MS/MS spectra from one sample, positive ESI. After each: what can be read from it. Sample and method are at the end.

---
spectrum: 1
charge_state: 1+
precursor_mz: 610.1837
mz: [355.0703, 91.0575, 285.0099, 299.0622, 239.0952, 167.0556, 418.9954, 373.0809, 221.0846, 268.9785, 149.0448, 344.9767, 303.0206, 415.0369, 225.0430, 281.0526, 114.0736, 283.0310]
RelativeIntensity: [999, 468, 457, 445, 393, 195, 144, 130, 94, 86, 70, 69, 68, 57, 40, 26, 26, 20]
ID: Likely siloxane background ion. Elutes at 437 s.

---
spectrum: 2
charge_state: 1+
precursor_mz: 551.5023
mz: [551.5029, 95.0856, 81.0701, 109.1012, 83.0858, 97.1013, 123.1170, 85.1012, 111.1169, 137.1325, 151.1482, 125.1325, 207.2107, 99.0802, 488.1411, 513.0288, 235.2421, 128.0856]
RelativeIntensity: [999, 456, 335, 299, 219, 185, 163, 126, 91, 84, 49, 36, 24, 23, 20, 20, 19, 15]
ion: ["precursor", "C7H11+", "C6H9+", "C8H13+", "C6H11+", "C7H13+", "C9H15+", "C6H13+", "C8H15+", "C10H17+", "C11H19+", "C9H17+", "C15H27+", "C6H11O+", null, null, "C17H31+", null]
ID: Best ion formula, uncertain: C35H67O4+. Likely class: Glycerolipids. Elutes at 438 s.

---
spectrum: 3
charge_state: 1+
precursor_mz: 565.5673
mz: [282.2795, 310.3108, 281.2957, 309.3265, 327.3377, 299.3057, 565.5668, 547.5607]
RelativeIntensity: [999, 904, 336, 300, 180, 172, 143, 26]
ion: ["C18H36NO+", "C20H40NO+", "C18H37N2+", "C20H41N2+", "C20H43N2O+", "C18H39N2O+", "precursor", null]
ID: [M+H]+ of C36H72N2O2; a weak lead is N-[2-(hexadecanoylamino)ethyl]octadecanamide, CCCCCCCCCCCCCCCCCC(=O)NCCNC(=O)CCCCCCCCCCCCCCC or something close to it. Likely class: Fatty Acyls. Elutes at 445 s.
Chance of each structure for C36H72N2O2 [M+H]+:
N-[2-(hexadecanoylamino)ethyl]octadecanamide, CCCCCCCCCCCCCCCCCC(=O)NCCNC(=O)CCCCCCCCCCCCCCC: 0.64
other: 0.36

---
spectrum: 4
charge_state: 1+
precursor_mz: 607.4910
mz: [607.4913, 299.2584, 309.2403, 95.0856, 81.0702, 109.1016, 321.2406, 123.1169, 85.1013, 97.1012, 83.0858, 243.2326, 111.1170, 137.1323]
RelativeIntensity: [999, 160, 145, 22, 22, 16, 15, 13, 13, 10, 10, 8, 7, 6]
ion: ["precursor", "C18H35O3+", "C17H34NaO3+", "C7H11+", "C6H9+", "C8H13+", "C18H34NaO3+", "C9H15+", "C6H13+", "C7H13+", "C6H11+", "C15H31O2+", "C8H15+", null]
ID: C35H68NaO6+; most likely C35H68O6 as [M+Na]+. No structure assigned. Elutes at 445 s.

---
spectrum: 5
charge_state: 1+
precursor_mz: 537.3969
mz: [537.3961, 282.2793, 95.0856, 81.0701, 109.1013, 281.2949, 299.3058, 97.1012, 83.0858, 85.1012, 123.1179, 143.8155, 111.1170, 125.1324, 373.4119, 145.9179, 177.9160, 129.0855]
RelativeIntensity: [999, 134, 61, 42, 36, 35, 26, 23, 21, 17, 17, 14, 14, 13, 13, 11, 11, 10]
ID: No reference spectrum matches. No formula scored well. Fragments with one fitting formula: 125.1324 C9H17+, 111.1170 C8H15+, 109.1013 C8H13+, 97.1012 C7H13+, 95.0856 C7H11+, 85.1012 C6H13+, 83.0858 C6H11+, 81.0701 C6H9+. Elutes at 448 s.

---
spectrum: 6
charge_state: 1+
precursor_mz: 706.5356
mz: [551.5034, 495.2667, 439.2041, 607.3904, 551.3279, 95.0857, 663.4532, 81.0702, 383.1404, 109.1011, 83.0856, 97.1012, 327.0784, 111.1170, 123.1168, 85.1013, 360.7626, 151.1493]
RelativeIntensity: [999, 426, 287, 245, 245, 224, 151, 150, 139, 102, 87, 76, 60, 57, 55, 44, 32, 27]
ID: Best ion formula, uncertain: C38H77NO8P+. Elutes at 450 s.

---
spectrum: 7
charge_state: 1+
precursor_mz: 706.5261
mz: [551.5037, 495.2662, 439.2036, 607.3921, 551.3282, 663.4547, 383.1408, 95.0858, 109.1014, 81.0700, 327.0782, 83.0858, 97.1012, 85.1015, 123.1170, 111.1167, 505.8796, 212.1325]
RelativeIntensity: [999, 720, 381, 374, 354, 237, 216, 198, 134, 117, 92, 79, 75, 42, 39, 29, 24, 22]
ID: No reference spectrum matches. No formula scored well. Fragments with one fitting formula: 109.1014 C8H13+, 97.1012 C7H13+, 95.0858 C7H11+, 83.0858 C6H11+, 81.0700 C6H9+. Elutes at 450 s.

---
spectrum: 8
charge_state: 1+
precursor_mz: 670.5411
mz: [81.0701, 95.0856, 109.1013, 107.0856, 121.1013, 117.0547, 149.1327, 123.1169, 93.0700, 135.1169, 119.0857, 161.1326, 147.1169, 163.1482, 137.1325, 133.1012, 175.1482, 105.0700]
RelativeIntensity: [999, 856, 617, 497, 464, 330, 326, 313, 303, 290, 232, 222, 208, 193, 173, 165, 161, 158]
ion: ["C6H9+", "C7H11+", "C8H13+", "C8H11+", "C9H13+", "C5H9O3+", "C11H17+", "C9H15+", "C7H9+", "C10H15+", "C9H11+", "C12H17+", "C11H15+", "C12H19+", "C10H17+", "C10H13+", "C13H19+", "C8H9+"]
ID: [M+NH4]+ of C42H68O5, probably CC(=O)OCC(COCC=C(C)CCC=C(C)CCC=C(C)CCC=C(C)CCC=C(C)CCC=C(C)CCC=C(C)C)OC(C)=O. Likely class: Prenol lipids. Elutes at 451 s.
Chance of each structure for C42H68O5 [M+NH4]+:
CC(=O)OCC(COCC=C(C)CCC=C(C)CCC=C(C)CCC=C(C)CCC=C(C)CCC=C(C)CCC=C(C)C)OC(C)=O: 0.76
other: 0.24

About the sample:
Source: Bacillus subtilis
Instrument: Q Exactive
Study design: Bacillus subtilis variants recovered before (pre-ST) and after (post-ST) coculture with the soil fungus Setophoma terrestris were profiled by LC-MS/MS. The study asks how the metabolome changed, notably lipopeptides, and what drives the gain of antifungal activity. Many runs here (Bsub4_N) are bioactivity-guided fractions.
Study: Bacillus-Fungus interaction IV
Tags: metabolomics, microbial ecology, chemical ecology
